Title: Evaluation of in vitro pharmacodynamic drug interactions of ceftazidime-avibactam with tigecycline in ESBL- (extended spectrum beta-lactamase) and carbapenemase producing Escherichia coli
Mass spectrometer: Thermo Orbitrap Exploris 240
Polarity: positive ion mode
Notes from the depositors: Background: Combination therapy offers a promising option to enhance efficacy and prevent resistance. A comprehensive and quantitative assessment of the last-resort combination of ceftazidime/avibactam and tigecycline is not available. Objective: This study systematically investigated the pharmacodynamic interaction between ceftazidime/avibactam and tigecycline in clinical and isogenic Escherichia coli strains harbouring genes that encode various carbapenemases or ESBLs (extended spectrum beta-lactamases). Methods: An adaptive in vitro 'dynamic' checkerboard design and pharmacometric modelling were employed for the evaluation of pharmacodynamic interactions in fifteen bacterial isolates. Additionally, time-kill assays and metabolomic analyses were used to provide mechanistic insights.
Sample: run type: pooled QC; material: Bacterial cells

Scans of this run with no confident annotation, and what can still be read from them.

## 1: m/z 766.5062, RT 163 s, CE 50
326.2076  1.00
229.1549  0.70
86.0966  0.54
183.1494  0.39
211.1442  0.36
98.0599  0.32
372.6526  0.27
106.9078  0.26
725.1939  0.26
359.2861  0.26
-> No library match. No confident formula. Low-mass fragments fit 98.0599 C5H8NO+, 86.0966 C5H12N+.

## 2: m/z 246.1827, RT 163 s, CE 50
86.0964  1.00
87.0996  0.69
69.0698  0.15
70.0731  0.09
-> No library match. No confident formula. Low-mass fragments fit 86.0964 C5H12N+, 69.0698 C5H9+. The spectrum may be mixed.

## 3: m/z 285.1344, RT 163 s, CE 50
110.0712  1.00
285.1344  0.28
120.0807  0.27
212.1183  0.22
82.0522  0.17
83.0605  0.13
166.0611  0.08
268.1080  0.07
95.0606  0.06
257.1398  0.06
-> [M+H]+ of C15H16N4O2; probably CYCLO(-HIS-PHE), O=C1NC(Cc2cnc[nH]2)C(=O)NC1Cc1ccccc1 or a near isomer. Likely class: Carboxylic acids and derivatives.
Peak formulas, by exact mass: 83.0605: C4H7N2+ | 95.0606: C5H7N2+ loss of C10H10N2O2 | 110.0712: C5H8N3+ loss of C10H9NO2 | 120.0807: C8H10N+ loss of C7H7N3O2 | 166.0611: C7H8N3O2+ loss of C8H9N | 212.1183: C13H14N3+ loss of C2H3NO2 | 257.1398: C14H17N4O+ loss of CO | 268.1080: C15H14N3O2+ loss of NH3 | 285.1344: C15H17N4O2+ (precursor)
Possible structures (probability): CYCLO(-HIS-PHE), O=C1NC(Cc2cnc[nH]2)C(=O)NC1Cc1ccccc1 as [M+H]+: 71% | Phe-his, NC(Cc1ccccc1)C(=O)NC(Cc1cnc[nH]1)C(=O)O as [M+H-H2O]+: 9% | not listed: 20%

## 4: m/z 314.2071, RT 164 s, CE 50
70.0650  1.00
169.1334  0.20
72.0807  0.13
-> [M+H]+ of C15H27N3O4; a weak lead is Pro-Val-Val, CC(C)C(NC(=O)C(NC(=O)C1CCCN1)C(C)C)C(=O)O or something close to it.
Peak formulas, by exact mass: 70.0650: C4H8N+ | 72.0807: C4H10N+ | 169.1334: C9H17N2O+ loss of C6H11NO3
Possible structures for C15H27N3O4 [M+H]+ (probability): Pro-Val-Val, CC(C)C(NC(=O)C(NC(=O)C1CCCN1)C(C)C)C(=O)O: 67% | not listed: 33%

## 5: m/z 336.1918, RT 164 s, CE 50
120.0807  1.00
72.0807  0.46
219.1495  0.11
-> Likely formula C17H25N3O4 ([M+H]+, ion C17H26N3O4+).
Peak formulas, by exact mass: 72.0807: C4H10N+ | 120.0807: C8H10N+ | 219.1495: C13H19N2O+ loss of C4H7NO3
Possible structures for C17H25N3O4 [M+H]+ (probability): Phe-Val-Ala, CC(NC(=O)C(NC(=O)C(N)Cc1ccccc1)C(C)C)C(=O)O: 30% | Val-Phe-Ala, CC(NC(=O)C(Cc1ccccc1)NC(=O)C(N)C(C)C)C(=O)O: 9% | Val-Ala-Phe, CC(NC(=O)C(N)C(C)C)C(=O)NC(Cc1ccccc1)C(=O)O: 4% | not listed: 57%

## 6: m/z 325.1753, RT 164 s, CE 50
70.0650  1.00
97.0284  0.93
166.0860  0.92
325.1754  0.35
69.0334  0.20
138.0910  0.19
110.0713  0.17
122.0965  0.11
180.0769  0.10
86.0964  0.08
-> Likely formula C16H24N2O5 ([M+H]+, ion C16H25N2O5+).
Peak formulas, by exact mass: 69.0334: C4H5O+ | 70.0650: C4H8N+ | 86.0964: C5H12N+ | 97.0284: C5H5O2+ | 122.0965: C8H12N+ | 138.0910: C8H12NO+ loss of C8H13NO4 | 166.0860: C9H12NO2+ loss of C7H13NO3 | 325.1754: C16H25N2O5+ (precursor)

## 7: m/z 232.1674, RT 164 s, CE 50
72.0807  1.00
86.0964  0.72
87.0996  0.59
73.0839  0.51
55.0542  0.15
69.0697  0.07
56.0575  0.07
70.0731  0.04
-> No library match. No confident formula. Low-mass fragments fit 86.0964 C5H12N+, 72.0807 C4H10N+, 69.0697 C5H9+, 55.0542 C4H7+. The spectrum may be mixed.

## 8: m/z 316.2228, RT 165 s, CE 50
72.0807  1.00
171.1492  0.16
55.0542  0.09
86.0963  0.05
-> [M+H]+ of C15H29N3O4; probably CC(C)C(N)C(=O)NC(C(=O)NC(C(=O)O)C(C)C)C(C)C or a near isomer.
Peak formulas, by exact mass: 55.0542: C4H7+ | 72.0807: C4H10N+ | 86.0963: C5H12N+ | 171.1492: C9H19N2O+ loss of C6H11NO3
Possible structures for C15H29N3O4 [M+H]+ (probability): CC(C)C(N)C(=O)NC(C(=O)NC(C(=O)O)C(C)C)C(C)C: 77% | not listed: 23%

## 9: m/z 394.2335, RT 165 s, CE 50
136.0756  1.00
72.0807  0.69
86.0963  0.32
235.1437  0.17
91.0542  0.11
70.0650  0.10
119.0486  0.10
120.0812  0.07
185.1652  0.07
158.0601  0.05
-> [M+H]+ of C20H31N3O5; a weak lead is Tyr-Val-Leu, CC(C)CC(NC(=O)C(NC(=O)C(N)Cc1ccc(O)cc1)C(C)C)C(=O)O or something close to it.
Peak formulas, by exact mass: 70.0650: C4H8N+ | 72.0807: C4H10N+ | 86.0963: C5H12N+ | 91.0542: C7H7+ | 119.0486: C8H7O+ | 120.0812: C8H10N+ | 136.0756: C8H10NO+ | 158.0601: C10H8NO+ | 185.1652: C10H21N2O+ | 235.1437: C13H19N2O2+ loss of C7H13NO3
Possible structures for C20H31N3O5 [M+H]+ (probability): Tyr-Val-Leu, CC(C)CC(NC(=O)C(NC(=O)C(N)Cc1ccc(O)cc1)C(C)C)C(=O)O: 25% | Tyr-Val-Ile, CCC(C)C(NC(=O)C(NC(=O)C(N)Cc1ccc(O)cc1)C(C)C)C(=O)O: 7% | not listed: 68%

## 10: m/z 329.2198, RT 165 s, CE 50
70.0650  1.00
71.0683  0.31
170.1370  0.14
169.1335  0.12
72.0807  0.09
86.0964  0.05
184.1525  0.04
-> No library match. No confident formula. Low-mass fragments fit 169.1335 C9H17N2O+, 72.0807 C4H10N+, 70.0650 C4H8N+. The spectrum may be mixed.

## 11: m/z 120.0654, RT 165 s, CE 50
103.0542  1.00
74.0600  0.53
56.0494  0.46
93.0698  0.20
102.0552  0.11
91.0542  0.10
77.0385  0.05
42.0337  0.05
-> Ion formula C4H10NO3+; adduct and structure open.

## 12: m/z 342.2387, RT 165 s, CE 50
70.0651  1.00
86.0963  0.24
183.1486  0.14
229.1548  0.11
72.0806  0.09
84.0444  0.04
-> [M+H]+ of C17H31N3O4; a weak lead is diprotin A, CCC(C)C(N)C(=O)N1CCCC1C(=O)NC(C(=O)O)C(C)CC or something close to it. Likely class: Carboxylic acids and derivatives.
Peak formulas, by exact mass: 70.0651: C4H8N+ | 72.0806: C4H10N+ | 84.0444: C4H6NO+ | 86.0963: C5H12N+ | 183.1486: C10H19N2O+ loss of C7H13NO3 | 229.1548: C11H21N2O3+ loss of C6H11NO
Possible structures for C17H31N3O4 [M+H]+ (probability): diprotin A, CCC(C)C(N)C(=O)N1CCCC1C(=O)NC(C(=O)O)C(C)CC: 59% | Ile-Pro-Leu, CCC(C)C(N)C(=O)N1CCCC1C(=O)NC(CC(C)C)C(=O)O: 4% | Leu-Pro-Ile, CCC(C)C(NC(=O)C1CCCN1C(=O)C(N)CC(C)C)C(=O)O: 3% | not listed: 34%

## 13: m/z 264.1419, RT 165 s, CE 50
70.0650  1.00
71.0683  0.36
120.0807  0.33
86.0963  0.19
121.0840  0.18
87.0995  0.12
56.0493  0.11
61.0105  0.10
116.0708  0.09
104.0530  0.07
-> Tentative composition C14H19N2O3+. What was isolated is the M+1 isotope of that ion.

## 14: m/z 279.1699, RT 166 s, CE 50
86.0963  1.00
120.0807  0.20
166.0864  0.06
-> [M+H]+ of C15H22N2O3; a weak lead is H-Leu-Phe-OH, CC(C)CC(N)C(=O)NC(Cc1ccccc1)C(=O)O or something close to it. Likely class: Carboxylic acids and derivatives.
Peak formulas, by exact mass: 86.0963: C5H12N+ loss of C10H11NO3 | 120.0807: C8H10N+ loss of C7H13NO3 | 166.0864: C9H12NO2+ loss of C6H11NO
Possible structures for C15H22N2O3 [M+H]+ (probability): H-Leu-Phe-OH, CC(C)CC(N)C(=O)NC(Cc1ccccc1)C(=O)O: 53% | H-Ile-Phe, CCC(C)C(N)C(=O)NC(Cc1ccccc1)C(=O)O: 6% | not listed: 41%

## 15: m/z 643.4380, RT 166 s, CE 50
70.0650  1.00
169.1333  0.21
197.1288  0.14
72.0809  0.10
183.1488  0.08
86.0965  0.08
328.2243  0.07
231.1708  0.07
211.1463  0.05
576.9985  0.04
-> Tentative composition C31H59N6O8+.
Peak formulas, by exact mass: 70.0650: C4H8N+ | 72.0809: C4H10N+ | 86.0965: C5H12N+ | 169.1333: C9H17N2O+ | 183.1488: C10H19N2O+ | 197.1288: C10H17N2O2+ | 231.1708: C11H23N2O3+
